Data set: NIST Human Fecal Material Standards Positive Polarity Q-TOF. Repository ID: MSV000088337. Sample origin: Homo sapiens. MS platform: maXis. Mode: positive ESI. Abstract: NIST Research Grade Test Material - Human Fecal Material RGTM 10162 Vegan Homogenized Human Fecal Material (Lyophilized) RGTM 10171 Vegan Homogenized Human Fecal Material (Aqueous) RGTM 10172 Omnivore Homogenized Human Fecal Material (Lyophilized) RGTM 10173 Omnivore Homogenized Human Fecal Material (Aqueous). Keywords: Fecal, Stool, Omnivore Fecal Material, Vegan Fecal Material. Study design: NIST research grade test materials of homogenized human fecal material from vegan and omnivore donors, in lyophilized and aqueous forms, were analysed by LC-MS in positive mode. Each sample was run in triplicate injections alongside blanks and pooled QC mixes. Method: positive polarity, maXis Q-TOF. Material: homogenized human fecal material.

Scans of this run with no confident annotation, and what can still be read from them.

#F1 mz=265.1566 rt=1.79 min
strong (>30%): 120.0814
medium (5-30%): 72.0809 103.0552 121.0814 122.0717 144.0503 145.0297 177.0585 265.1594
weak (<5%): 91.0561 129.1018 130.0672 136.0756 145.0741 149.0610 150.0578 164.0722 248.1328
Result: [M+H]+ of C14H20N2O3; probably Phenylalanylvaline, CC(C)C(NC(=O)C(N)Cc1ccccc1)C(=O)O or a near isomer.
Peaks:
m/z 72.0809 C4H10N+ (loss of C10H11NO3)
m/z 103.0552 C8H7+ (loss of C6H14N2O3)
m/z 120.0814 C8H10N+ (loss of C6H11NO3)
m/z 130.0672 C9H8N+ (loss of C5H13NO3)
m/z 145.0297 C9H5O2+ (loss of C5H16N2O)
m/z 149.0610 C9H9O2+ (loss of C5H12N2O)
m/z 265.1594 C14H21N2O3+ (precursor)
Possible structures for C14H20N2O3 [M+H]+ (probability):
0.47 Phenylalanylvaline, CC(C)C(NC(=O)C(N)Cc1ccccc1)C(=O)O
0.53 something else

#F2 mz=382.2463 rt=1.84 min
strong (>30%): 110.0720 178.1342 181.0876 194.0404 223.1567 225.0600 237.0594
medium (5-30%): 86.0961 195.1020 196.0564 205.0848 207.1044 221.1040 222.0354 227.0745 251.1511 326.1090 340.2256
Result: Composition C18H32N5O4+; not identified further. Likely class: Polypeptides. This scan alone may not settle the call.
Peaks:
m/z 86.0961 C5H12N+
m/z 110.0720 C5H8N3+
m/z 178.1342 C10H16N3+
m/z 181.0876 C10H13O3+
m/z 195.1020 C11H15O3+ (loss of C7H17N5O)
m/z 207.1044 C12H15O3+ (loss of C6H17N5O)
m/z 221.1040 C10H13N4O2+ (loss of C8H19NO2)
m/z 223.1567 C11H19N4O+ (loss of C7H13NO3)
m/z 251.1511 C12H19N4O2+ (loss of C6H13NO2)
m/z 340.2256 C17H30N3O4+ (loss of CH2N2)

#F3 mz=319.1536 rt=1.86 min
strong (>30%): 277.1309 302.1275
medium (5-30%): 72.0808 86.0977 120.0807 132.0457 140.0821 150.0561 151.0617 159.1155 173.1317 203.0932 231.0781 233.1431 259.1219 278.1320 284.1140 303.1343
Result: Ion formula probably C14H19N6O3+. This scan alone may not settle the call.
Peaks:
m/z 72.0808 C4H10N+
m/z 86.0977 C5H12N+
m/z 120.0807 C8H10N+ (loss of C6H9N5O3)
m/z 132.0457 C8H6NO+ (loss of C6H13N5O2)
m/z 140.0821 C6H10N3O+ (loss of C8H9N3O2)
m/z 150.0561 C8H8NO2+ (loss of C6H11N5O)
m/z 151.0617 C6H7N4O+ (loss of C8H12N2O2)
m/z 159.1155 C7H15N2O2+ (loss of C7H4N4O)
m/z 203.0932 C10H11N4O+ (loss of C4H8N2O2)
m/z 231.0781 C12H11N2O3+ (loss of C2H8N4)
m/z 233.1431 C12H17N4O+ (loss of C2H2N2O2)
m/z 259.1219 C13H15N4O2+ (loss of CH4N2O)
m/z 277.1309 C13H17N4O3+ (loss of CH2N2)
m/z 284.1140 C14H14N5O2+ (loss of H2O + NH3)
m/z 302.1275 C14H16N5O3+ (loss of NH3)

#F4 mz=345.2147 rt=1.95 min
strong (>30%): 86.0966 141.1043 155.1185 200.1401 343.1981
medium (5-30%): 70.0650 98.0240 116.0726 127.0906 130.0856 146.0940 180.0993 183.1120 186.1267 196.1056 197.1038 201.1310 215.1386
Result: Ion C15H29N4O5+, likely [M+H]+ of C15H28N4O5; structure open.
Peaks:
m/z 70.0650 C4H8N+
m/z 86.0966 C5H12N+
m/z 98.0240 C4H4NO2+
m/z 116.0726 C5H10NO2+
m/z 141.1043 C7H13N2O+
m/z 146.0940 C5H12N3O2+ (loss of C10H17NO3)
m/z 155.1185 C8H15N2O+ (loss of C7H14N2O4)
m/z 180.0993 C5H14N3O4+ (loss of C10H15NO)
m/z 197.1038 C8H13N4O2+ (loss of C7H16O3)
m/z 200.1401 C9H18N3O2+ (loss of C6H11NO3)
m/z 215.1386 C10H19N2O3+ (loss of C5H10N2O2)

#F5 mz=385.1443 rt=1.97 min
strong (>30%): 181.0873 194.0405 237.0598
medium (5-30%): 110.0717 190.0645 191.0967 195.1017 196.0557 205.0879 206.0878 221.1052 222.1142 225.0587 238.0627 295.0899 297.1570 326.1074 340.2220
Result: Ion C17H25N2O6S+, likely [M+H]+ of C17H24N2O6S; structure open.
Peaks:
m/z 181.0873 C10H13O3+
m/z 190.0645 C14H8N+ (loss of C3H17NO6S)
m/z 195.1017 C11H15O3+ (loss of C6H10N2O3S)
m/z 205.0879 C12H13O3+ (loss of C5H12N2O3S)
m/z 206.0878 C8H16NO3S+ (loss of C9H9NO3)
m/z 221.1052 C9H17O6+ (loss of C8H8N2S)
m/z 222.1142 C12H16NO3+ (loss of C5H9NO3S)
m/z 237.0598 C12H13O3S+ (loss of C5H12N2O3)
m/z 295.0899 C17H15N2OS+ (loss of H10O5)
m/z 297.1570 C16H25O3S+ (loss of CN2O3)
m/z 326.1074 C15H20NO5S+ (loss of C2H5NO)

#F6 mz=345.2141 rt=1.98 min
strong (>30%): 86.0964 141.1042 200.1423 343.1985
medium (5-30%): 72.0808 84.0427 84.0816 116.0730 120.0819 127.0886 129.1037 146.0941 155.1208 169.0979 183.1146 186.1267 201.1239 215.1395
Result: Ion C15H29N4O5+, likely [M+H]+ of C15H28N4O5; structure open.
Peaks:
m/z 72.0808 C4H10N+
m/z 84.0816 C5H10N+
m/z 86.0964 C5H12N+
m/z 116.0730 C5H10NO2+
m/z 120.0819 C8H10N+
m/z 127.0886 C6H11N2O+
m/z 129.1037 C6H13N2O+
m/z 141.1042 C7H13N2O+
m/z 146.0941 C5H12N3O2+ (loss of C10H17NO3)
m/z 155.1208 C8H15N2O+ (loss of C7H14N2O4)
m/z 169.0979 C8H13N2O2+ (loss of C7H16N2O3)
m/z 183.1146 C9H15N2O2+ (loss of C6H14N2O3)
m/z 201.1239 C9H17N2O3+ (loss of C6H12N2O2)
m/z 215.1395 C10H19N2O3+ (loss of C5H10N2O2)

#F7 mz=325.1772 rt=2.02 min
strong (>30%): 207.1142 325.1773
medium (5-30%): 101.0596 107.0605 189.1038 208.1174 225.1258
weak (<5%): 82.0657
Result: Ion C16H25N2O5+, likely [M+H]+ of C16H24N2O5; structure open. This scan alone may not settle the call.
Peaks:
m/z 101.0596 C5H9O2+
m/z 107.0605 C6H7N2+
m/z 189.1038 C11H13N2O+ (loss of C5H12O4)
m/z 207.1142 C11H15N2O2+ (loss of C5H10O3)
m/z 225.1258 C11H17N2O3+ (loss of C5H8O2)
m/z 325.1773 C16H25N2O5+ (precursor)

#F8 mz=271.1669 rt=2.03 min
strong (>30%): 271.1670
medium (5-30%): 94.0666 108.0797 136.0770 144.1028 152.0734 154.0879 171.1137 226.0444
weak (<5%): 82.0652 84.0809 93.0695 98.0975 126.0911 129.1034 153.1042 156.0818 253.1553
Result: Ion C13H23N2O4+, likely [M+H]+ of C13H22N2O4; structure open.
Peaks:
m/z 82.0652 C5H8N+ (loss of C8H15NO4)
m/z 84.0809 C5H10N+ (loss of C8H13NO4)
m/z 93.0695 C7H9+ (loss of C6H14N2O4)
m/z 94.0666 C6H8N+ (loss of C7H15NO4)
m/z 98.0975 C6H12N+ (loss of C7H11NO4)
m/z 108.0797 C7H10N+ (loss of C6H13NO4)
m/z 126.0911 C7H12NO+ (loss of C6H11NO3)
m/z 129.1034 C6H13N2O+ (loss of C7H10O3)
m/z 136.0770 C8H10NO+ (loss of C5H13NO3)
m/z 144.1028 C7H14NO2+ (loss of C6H9NO2)
m/z 152.0734 C8H10NO2+ (loss of C5H13NO2)
m/z 153.1042 C8H13N2O+ (loss of C5H10O3)
m/z 154.0879 C8H12NO2+ (loss of C5H11NO2)
m/z 156.0818 C11H10N+ (loss of C2H13NO4)
m/z 171.1137 C8H15N2O2+ (loss of C5H8O2)
m/z 253.1553 C13H21N2O3+ (loss of H2O)
m/z 271.1670 C13H23N2O4+ (precursor)
Possible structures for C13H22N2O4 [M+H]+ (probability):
0.10 O=C(O)CCCCN=CCC=NCCCCC(=O)O (in silico)
0.90 something else

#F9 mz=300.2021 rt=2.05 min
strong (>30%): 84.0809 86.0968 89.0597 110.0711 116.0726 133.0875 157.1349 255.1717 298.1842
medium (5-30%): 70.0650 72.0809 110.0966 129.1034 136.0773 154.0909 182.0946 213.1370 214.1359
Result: Small ions: 116.0726 C5H10NO2+, 89.0597 C4H9O2+, 86.0968 C5H12N+, 84.0809 C5H10N+, 72.0809 C4H10N+, 70.0650 C4H8N+. Commonly read as 89.0597 (polyethylene glycol unit), 86.0968 (leucine or isoleucine immonium), 84.0809 (lysine or pipecolate immonium), though other structures fit. No formula scored well. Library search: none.

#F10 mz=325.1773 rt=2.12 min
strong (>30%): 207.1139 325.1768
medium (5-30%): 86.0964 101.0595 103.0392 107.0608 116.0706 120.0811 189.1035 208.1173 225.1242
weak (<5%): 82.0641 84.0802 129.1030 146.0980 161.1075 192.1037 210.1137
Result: Ion formula probably C16H25N2O5+. This scan alone may not settle the call.
Peaks:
m/z 82.0641 C5H8N+
m/z 86.0964 C5H12N+
m/z 101.0595 C5H9O2+
m/z 103.0392 C4H7O3+
m/z 107.0608 C6H7N2+
m/z 116.0706 C5H10NO2+
m/z 120.0811 C8H10N+
m/z 129.1030 C6H13N2O+ (loss of C10H12O4)
m/z 146.0980 C10H12N+ (loss of C6H13NO5)
m/z 189.1035 C11H13N2O+ (loss of C5H12O4)
m/z 207.1139 C11H15N2O2+ (loss of C5H10O3)
m/z 210.1137 C11H16NO3+ (loss of C5H9NO2)
m/z 225.1242 C11H17N2O3+ (loss of C5H8O2)
m/z 325.1768 C16H25N2O5+ (precursor)

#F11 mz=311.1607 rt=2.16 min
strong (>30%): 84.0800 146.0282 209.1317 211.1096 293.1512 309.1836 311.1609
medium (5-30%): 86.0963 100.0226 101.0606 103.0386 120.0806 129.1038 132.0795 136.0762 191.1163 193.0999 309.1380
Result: Losses from the precursor: H2O to 293.1512. Small ions: 103.0386 C4H7O3+, 86.0963 C5H12N+, 84.0800 C5H10N+. Commonly read as 86.0963 (leucine or isoleucine immonium), 84.0800 (lysine or pipecolate immonium), though other structures fit. No formula scored well. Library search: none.

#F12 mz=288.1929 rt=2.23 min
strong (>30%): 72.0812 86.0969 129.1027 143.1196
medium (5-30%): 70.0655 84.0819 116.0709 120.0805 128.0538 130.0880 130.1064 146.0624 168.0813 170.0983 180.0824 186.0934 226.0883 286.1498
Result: Ion C13H26N3O4+, likely [M+H]+ of C13H25N3O4; structure open.
Peaks:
m/z 70.0655 C4H8N+
m/z 72.0812 C4H10N+
m/z 84.0819 C5H10N+
m/z 86.0969 C5H12N+
m/z 116.0709 C5H10NO2+ (loss of C8H16N2O2)
m/z 120.0805 C8H10N+ (loss of C5H16N2O4)
m/z 129.1027 C6H13N2O+ (loss of C7H13NO3)
m/z 130.0880 C6H12NO2+ (loss of C7H14N2O2)
m/z 143.1196 C7H15N2O+ (loss of C6H11NO3)
m/z 146.0624 C9H8NO+ (loss of C4H18N2O3)
m/z 170.0983 C12H12N+ (loss of CH14N2O4)

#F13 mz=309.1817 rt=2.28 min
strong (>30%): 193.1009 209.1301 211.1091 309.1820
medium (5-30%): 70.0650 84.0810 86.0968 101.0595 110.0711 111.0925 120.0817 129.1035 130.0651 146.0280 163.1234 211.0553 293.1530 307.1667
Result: Losses from the precursor: C6H10O4 to 163.1234. Small ions: 86.0968 C5H12N+, 84.0810 C5H10N+, 70.0650 C4H8N+. Commonly read as 86.0968 (leucine or isoleucine immonium), 84.0810 (lysine or pipecolate immonium), 70.0650 (proline immonium), though other structures fit. Candidate ion formulas, none certain: C16H25N2O4+, score 0.24. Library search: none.

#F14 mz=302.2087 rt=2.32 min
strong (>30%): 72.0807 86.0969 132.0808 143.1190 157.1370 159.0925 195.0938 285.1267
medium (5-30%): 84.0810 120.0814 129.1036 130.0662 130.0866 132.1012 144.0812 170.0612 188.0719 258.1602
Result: Ion C14H28N3O4+, likely [M+H]+ of C14H27N3O4; structure open. This scan alone may not settle the call.
Peaks:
m/z 72.0807 C4H10N+
m/z 84.0810 C5H10N+
m/z 86.0969 C5H12N+
m/z 120.0814 C8H10N+ (loss of C6H18N2O4)
m/z 129.1036 C6H13N2O+ (loss of C8H15NO3)
m/z 130.0662 C9H8N+ (loss of C5H20N2O4)
m/z 130.0866 C6H12NO2+ (loss of C8H16N2O2)
m/z 132.0808 C9H10N+ (loss of C5H18N2O4)
m/z 132.1012 C6H14NO2+ (loss of C8H14N2O2)
m/z 143.1190 C7H15N2O+ (loss of C7H13NO3)
m/z 144.0812 C10H10N+ (loss of C4H18N2O4)
m/z 159.0925 C10H11N2+ (loss of C4H17NO4)
Possible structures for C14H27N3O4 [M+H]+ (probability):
0.10 Ala-Leu-Val, CC(C)CC(NC(=O)C(C)N)C(=O)NC(C(=O)O)C(C)C
0.09 Ala-Ile-Val, CCC(C)C(NC(=O)C(C)N)C(=O)NC(C(=O)O)C(C)C
0.81 something else

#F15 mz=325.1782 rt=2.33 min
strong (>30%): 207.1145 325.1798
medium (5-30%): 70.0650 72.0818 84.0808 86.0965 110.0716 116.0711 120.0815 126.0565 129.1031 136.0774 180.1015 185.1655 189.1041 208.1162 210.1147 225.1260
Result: Ion formula probably C16H25N2O5+. This scan alone may not settle the call.
Peaks:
m/z 70.0650 C4H8N+
m/z 72.0818 C4H10N+
m/z 84.0808 C5H10N+
m/z 86.0965 C5H12N+
m/z 116.0711 C5H10NO2+
m/z 120.0815 C8H10N+
m/z 126.0565 C6H8NO2+ (loss of C10H17NO3)
m/z 129.1031 C6H13N2O+ (loss of C10H12O4)
m/z 136.0774 C8H10NO+ (loss of C8H15NO4)
m/z 180.1015 C10H14NO2+ (loss of C6H11NO3)
m/z 185.1655 C10H21N2O+ (loss of C6H4O4)
m/z 189.1041 C11H13N2O+ (loss of C5H12O4)
m/z 207.1145 C11H15N2O2+ (loss of C5H10O3)
m/z 210.1147 C11H16NO3+ (loss of C5H9NO2)
m/z 225.1260 C11H17N2O3+ (loss of C5H8O2)
m/z 325.1798 C16H25N2O5+ (precursor)

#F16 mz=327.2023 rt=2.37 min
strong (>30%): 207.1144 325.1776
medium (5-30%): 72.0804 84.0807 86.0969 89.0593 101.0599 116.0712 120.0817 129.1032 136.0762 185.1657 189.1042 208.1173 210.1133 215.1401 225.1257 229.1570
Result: Small ions: 116.0712 C5H10NO2+, 89.0593 C4H9O2+, 86.0969 C5H12N+, 84.0807 C5H10N+, 72.0804 C4H10N+. Commonly read as 86.0969 (leucine or isoleucine immonium), though other structures fit. No formula scored well. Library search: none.

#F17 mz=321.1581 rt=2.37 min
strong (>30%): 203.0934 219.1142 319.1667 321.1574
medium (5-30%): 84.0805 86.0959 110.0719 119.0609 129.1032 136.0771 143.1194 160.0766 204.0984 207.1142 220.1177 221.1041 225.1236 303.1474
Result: Ion formula probably C15H21N4O4+.
Peaks:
m/z 84.0805 C5H10N+
m/z 86.0959 C5H12N+
m/z 110.0719 C5H8N3+
m/z 119.0609 C7H7N2+
m/z 129.1032 C6H13N2O+ (loss of C9H8N2O3)
m/z 136.0771 C8H10NO+ (loss of C7H11N3O3)
m/z 143.1194 C7H15N2O+ (loss of C8H6N2O3)
m/z 160.0766 C10H10NO+ (loss of C5H11N3O3)
m/z 203.0934 C10H11N4O+ (loss of C5H10O3)
m/z 207.1142 C11H15N2O2+ (loss of C4H6N2O2)
m/z 219.1142 C12H15N2O2+ (loss of C3H6N2O2)
m/z 221.1041 C10H13N4O2+ (loss of C5H8O2)
m/z 225.1236 C11H17N2O3+ (loss of C4H4N2O)
m/z 303.1474 C15H19N4O3+ (loss of H2O)
m/z 321.1574 C15H21N4O4+ (precursor)

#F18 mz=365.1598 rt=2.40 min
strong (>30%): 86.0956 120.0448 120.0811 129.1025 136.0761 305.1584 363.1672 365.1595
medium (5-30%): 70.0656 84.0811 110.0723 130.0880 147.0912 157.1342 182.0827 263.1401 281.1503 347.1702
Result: Small ions: 86.0956 C5H12N+, 84.0811 C5H10N+, 70.0656 C4H8N+. Commonly read as 86.0956 (leucine or isoleucine immonium), 84.0811 (lysine or pipecolate immonium), though other structures fit. No formula scored well. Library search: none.

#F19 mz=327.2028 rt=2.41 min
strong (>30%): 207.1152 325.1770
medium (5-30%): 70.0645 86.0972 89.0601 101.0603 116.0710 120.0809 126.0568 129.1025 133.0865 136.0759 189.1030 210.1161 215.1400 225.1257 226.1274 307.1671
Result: Ion formula probably C14H31O8+. This scan alone may not settle the call. Some main peaks are unassigned, so the spectrum may be mixed.

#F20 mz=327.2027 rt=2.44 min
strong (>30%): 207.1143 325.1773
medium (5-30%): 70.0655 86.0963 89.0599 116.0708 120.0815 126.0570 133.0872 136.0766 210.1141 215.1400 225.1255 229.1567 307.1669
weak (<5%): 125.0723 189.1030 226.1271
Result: Ion formula probably C14H31O8+. This scan alone may not settle the call. Some main peaks are unassigned, so the spectrum may be mixed.

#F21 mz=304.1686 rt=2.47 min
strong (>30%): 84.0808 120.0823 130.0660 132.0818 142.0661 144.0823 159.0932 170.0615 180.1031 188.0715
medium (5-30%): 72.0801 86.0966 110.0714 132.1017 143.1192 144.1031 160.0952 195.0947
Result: Tentatively tryptophylvaline, CC(C)C(NC(=O)C(N)Cc1c[nH]c2ccccc12)C(=O)O or a related isomer (C16H21N3O3, [M+H]+).
Peaks:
m/z 72.0801 C4H10N+
m/z 84.0808 C5H10N+
m/z 86.0966 C5H12N+
m/z 110.0714 C5H8N3+ (loss of C11H14O3)
m/z 120.0823 C8H10N+ (loss of C8H12N2O3)
m/z 130.0660 C9H8N+ (loss of C7H14N2O3)
m/z 132.0818 C9H10N+ (loss of C7H12N2O3)
m/z 132.1017 C6H14NO2+ (loss of C10H8N2O)
m/z 142.0661 C10H8N+ (loss of C6H14N2O3)
m/z 143.1192 C7H15N2O+ (loss of C9H7NO2)
m/z 144.0823 C10H10N+ (loss of C6H12N2O3)
m/z 144.1031 C7H14NO2+ (loss of C9H8N2O)
m/z 159.0932 C10H11N2+ (loss of C6H11NO3)
m/z 170.0615 C11H8NO+ (loss of C5H14N2O2)
m/z 180.1031 C10H14NO2+ (loss of C6H8N2O)
m/z 188.0715 C11H10NO2+ (loss of C5H12N2O)
m/z 195.0947 C13H11N2+ (loss of C3H11NO3)
Possible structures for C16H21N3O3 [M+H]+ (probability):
0.69 tryptophylvaline, CC(C)C(NC(=O)C(N)Cc1c[nH]c2ccccc12)C(=O)O
0.31 something else

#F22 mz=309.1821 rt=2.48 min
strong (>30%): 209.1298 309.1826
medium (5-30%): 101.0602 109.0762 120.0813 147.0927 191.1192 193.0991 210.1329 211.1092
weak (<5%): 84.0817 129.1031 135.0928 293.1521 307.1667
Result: Ion formula probably C16H25N2O4+.
Peaks:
m/z 101.0602 C5H9O2+
m/z 109.0762 C6H9N2+
m/z 120.0813 C8H10N+ (loss of C8H15NO4)
m/z 129.1031 C6H13N2O+ (loss of C10H12O3)
m/z 147.0927 C9H11N2+ (loss of C7H14O4)
m/z 191.1192 C11H15N2O+ (loss of C5H10O3)
m/z 193.0991 C10H13N2O2+ (loss of C6H12O2)
m/z 209.1298 C11H17N2O2+ (loss of C5H8O2)
m/z 211.1092 C10H15N2O3+ (loss of C6H10O)
m/z 293.1521 C15H21N2O4+ (loss of CH4)
m/z 309.1826 C16H25N2O4+ (precursor)

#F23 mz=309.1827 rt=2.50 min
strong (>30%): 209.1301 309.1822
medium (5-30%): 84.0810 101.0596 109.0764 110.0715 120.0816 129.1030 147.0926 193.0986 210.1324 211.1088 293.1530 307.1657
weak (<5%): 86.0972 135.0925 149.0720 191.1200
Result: Ion formula probably C16H25N2O4+.
Peaks:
m/z 84.0810 C5H10N+
m/z 101.0596 C5H9O2+
m/z 109.0764 C6H9N2+
m/z 120.0816 C8H10N+ (loss of C8H15NO4)
m/z 129.1030 C6H13N2O+ (loss of C10H12O3)
m/z 135.0925 C8H11N2+ (loss of C8H14O4)
m/z 147.0926 C9H11N2+ (loss of C7H14O4)
m/z 191.1200 C11H15N2O+ (loss of C5H10O3)
m/z 193.0986 C10H13N2O2+ (loss of C6H12O2)
m/z 209.1301 C11H17N2O2+ (loss of C5H8O2)
m/z 211.1088 C10H15N2O3+ (loss of C6H10O)
m/z 293.1530 C15H21N2O4+ (loss of CH4)
m/z 309.1822 C16H25N2O4+ (precursor)

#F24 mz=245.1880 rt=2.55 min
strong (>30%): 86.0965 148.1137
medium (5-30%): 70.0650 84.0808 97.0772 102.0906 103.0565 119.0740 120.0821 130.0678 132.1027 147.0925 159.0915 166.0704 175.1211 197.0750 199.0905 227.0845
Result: Ion C12H25N2O3+, likely [M+H]+ of C12H24N2O3; structure open. Likely class: Carboxylic acids and derivatives. This scan alone may not settle the call.
Peaks:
m/z 70.0650 C4H8N+ (loss of C8H17NO3)
m/z 84.0808 C5H10N+ (loss of C7H15NO3)
m/z 86.0965 C5H12N+ (loss of C7H13NO3)
m/z 97.0772 C5H9N2+ (loss of C7H16O3)
m/z 102.0906 C5H12NO+ (loss of C7H13NO2)
m/z 103.0565 C8H7+ (loss of C4H18N2O3)
m/z 120.0821 C8H10N+ (loss of C4H15NO3)
m/z 130.0678 C9H8N+ (loss of C3H17NO3)
m/z 132.1027 C6H14NO2+ (loss of C6H11NO)
m/z 147.0925 C9H11N2+ (loss of C3H14O3)
m/z 148.1137 C10H14N+ (loss of C2H11NO3)

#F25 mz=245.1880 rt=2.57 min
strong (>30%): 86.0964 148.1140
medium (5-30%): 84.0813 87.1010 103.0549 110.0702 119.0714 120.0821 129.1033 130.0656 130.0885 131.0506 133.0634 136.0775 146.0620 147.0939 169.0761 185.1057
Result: Ion formula probably C12H25N2O3+. Likely class: Carboxylic acids and derivatives.
Peaks:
m/z 84.0813 C5H10N+ (loss of C7H15NO3)
m/z 86.0964 C5H12N+ (loss of C7H13NO3)
m/z 103.0549 C8H7+ (loss of C4H18N2O3)
m/z 119.0714 C5H11O3+ (loss of C7H14N2)
m/z 120.0821 C8H10N+ (loss of C4H15NO3)
m/z 129.1033 C6H13N2O+ (loss of C6H12O2)
m/z 130.0656 C9H8N+ (loss of C3H17NO3)
m/z 130.0885 C6H12NO2+ (loss of C6H13NO)
m/z 131.0506 C9H7O+ (loss of C3H18N2O2)
m/z 133.0634 C4H9N2O3+ (loss of C8H16)
m/z 147.0939 C9H11N2+ (loss of C3H14O3)
m/z 148.1140 C10H14N+ (loss of C2H11NO3)
